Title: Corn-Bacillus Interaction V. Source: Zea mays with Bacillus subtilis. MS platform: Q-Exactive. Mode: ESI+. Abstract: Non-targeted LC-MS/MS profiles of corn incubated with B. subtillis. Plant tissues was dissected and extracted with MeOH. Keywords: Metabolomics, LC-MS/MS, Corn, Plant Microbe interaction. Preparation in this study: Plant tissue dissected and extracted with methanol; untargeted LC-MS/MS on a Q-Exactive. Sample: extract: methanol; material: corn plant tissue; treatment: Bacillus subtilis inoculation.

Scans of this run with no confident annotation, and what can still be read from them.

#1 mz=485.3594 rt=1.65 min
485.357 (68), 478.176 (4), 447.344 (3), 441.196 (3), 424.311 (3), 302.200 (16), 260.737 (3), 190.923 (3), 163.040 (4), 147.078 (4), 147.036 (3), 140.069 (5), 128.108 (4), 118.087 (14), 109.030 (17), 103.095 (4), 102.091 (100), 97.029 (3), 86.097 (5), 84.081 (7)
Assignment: [M+H]+ of C26H48N2O6; best candidate, uncertain: CC1(C)CC(OC(=O)CCC(=O)OC2CC(C)(C)N(CCO)C(C)(C)C2)CC(C)(C)N1CCO. A better scan would help confirm this. (p = 0.67).
Ranked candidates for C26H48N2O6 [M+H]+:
- 0.67 CC1(C)CC(OC(=O)CCC(=O)OC2CC(C)(C)N(CCO)C(C)(C)C2)CC(C)(C)N1CCO
- 0.04 CCON1C(C)(C)CC(OC(=O)CCC(=O)OC2CC(C)(C)N(OCC)C(C)(C)C2)CC1(C)C
- 0.29 something else
Peak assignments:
- m/z 485.357 precursor
- m/z 118.087 C5H12NO2+
- m/z 102.091 C5H12NO+
- m/z 86.097 C5H12N+
- m/z 84.081 C5H10N+

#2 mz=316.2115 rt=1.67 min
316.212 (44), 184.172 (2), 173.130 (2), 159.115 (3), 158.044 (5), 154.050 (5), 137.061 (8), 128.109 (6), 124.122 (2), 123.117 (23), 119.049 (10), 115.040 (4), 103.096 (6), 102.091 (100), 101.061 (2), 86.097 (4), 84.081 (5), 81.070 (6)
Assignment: Likely formula C16H29NO5 ([M+H]+, ion C16H30NO5+). Likely class: Fatty Acyls. (p = 0.89).
Ranked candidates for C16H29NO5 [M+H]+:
- 0.11 COC(=O)CCC(=O)OCCN1C(C)(C)CC(O)CC1(C)C
- 0.03 CC1(C)CC(OC(=O)CCCC(=O)O)CC(C)(C)N1CCO (in silico)
- 0.03 COC(=O)CCC(=O)OC1CC(C)(C)N(CCO)C(C)(C)C1 (in silico)
- 0.83 something else
Peak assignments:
- m/z 316.212 precursor
- m/z 158.044 C6H8NO4+ (C10H22O lost)
- m/z 154.050 C7H8NO3+ (C9H22O2 lost)
- m/z 123.117 C9H15+ (C7H15NO5 lost)
- m/z 119.049 C8H7O+ (C8H23NO4 lost)
- m/z 102.091 C5H12NO+
- m/z 86.097 C5H12N+
- m/z 84.081 C5H10N+
- m/z 81.070 C6H9+

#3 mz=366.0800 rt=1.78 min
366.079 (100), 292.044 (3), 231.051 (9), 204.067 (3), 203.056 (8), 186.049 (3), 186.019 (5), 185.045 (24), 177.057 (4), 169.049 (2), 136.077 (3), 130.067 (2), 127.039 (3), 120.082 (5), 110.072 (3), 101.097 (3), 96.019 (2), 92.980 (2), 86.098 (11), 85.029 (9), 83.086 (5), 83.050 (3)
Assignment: Likely formula C14H17NO9 ([M+Na]+, ion C14H17NNaO9+). A better scan would help confirm this. (p = 0.85).
Peak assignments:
- m/z 366.079 precursor
- m/z 203.056 C8H11O6+ (C6H6NNaO3 lost)
- m/z 185.045 C8H9O5+ (C6H8NNaO4 lost)
- m/z 177.057 C13H7N+•
- m/z 169.049 C8H9O4+ (C6H8NNaO5 lost)
- m/z 127.039 C6H7O3+
- m/z 85.029 C4H5O2+
- m/z 83.086 C6H11+
- m/z 83.050 C5H7O+
